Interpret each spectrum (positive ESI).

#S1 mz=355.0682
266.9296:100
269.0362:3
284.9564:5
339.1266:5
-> Likely siloxane background ion. This scan alone may not settle the call. Confidence 0.93. Elutes at 83.4 min.

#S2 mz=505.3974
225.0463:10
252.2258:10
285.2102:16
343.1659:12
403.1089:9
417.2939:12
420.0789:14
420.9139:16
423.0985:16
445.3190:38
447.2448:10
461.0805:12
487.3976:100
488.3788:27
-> Tentative composition C30H53N2O4+. This scan alone may not settle the call. Elutes at 82.6 min.

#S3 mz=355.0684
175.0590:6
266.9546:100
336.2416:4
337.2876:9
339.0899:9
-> Likely siloxane background ion. This scan alone may not settle the call. Confidence 0.93. Elutes at 87.9 min.

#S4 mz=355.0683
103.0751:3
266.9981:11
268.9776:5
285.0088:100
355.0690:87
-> Likely siloxane background ion. Confidence 0.95. Elutes at 85.6 min.

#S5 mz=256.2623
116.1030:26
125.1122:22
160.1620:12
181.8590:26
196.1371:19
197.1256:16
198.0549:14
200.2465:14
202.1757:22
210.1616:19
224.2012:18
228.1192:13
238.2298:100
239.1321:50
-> Tentative composition C16H34NO+. Elutes at 68.6 min.

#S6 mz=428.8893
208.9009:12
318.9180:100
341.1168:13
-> Composition C9H16Cl6O4P+; not identified further. This scan alone may not settle the call. Some main peaks are unassigned, so the spectrum may be mixed. Elutes at 75.0 min.

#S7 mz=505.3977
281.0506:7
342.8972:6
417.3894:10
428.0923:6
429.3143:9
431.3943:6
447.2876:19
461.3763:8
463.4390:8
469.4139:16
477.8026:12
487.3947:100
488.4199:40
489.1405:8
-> Tentative composition C30H53N2O4+. Some main peaks are unassigned, so the spectrum may be mixed. Elutes at 75.7 min.

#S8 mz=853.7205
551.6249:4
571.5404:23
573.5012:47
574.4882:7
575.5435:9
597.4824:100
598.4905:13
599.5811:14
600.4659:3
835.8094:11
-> Likely formula C53H98O6 ([M+Na]+, ion C53H98NaO6+). Class: Glycerolipids. This scan alone may not settle the call. Confidence 0.89. Elutes at 70.9 min.
Assigned peaks: 571.5404 C37H72NaO2+ | 597.4824 C37H66NaO4+ | 598.4905 C37H67NaO4+•

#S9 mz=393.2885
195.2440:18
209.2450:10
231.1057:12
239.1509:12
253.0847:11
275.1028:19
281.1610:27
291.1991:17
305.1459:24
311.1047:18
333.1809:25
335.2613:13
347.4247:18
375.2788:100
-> Tentative composition C26H37N2O+. Elutes at 81.9 min.

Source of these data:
Sample origin: Mus musculus
MS platform: LTQ Orbitrap Velos
Run details: strain: C57BL/6J; material: brain cortex; extract: MPLEx chloroform/methanol, lipid phase; treatment: West Nile virus E218A mutant; time: 1 days; method: LC-MS/MS lipidomics, positive mode, C18 150 mm
Data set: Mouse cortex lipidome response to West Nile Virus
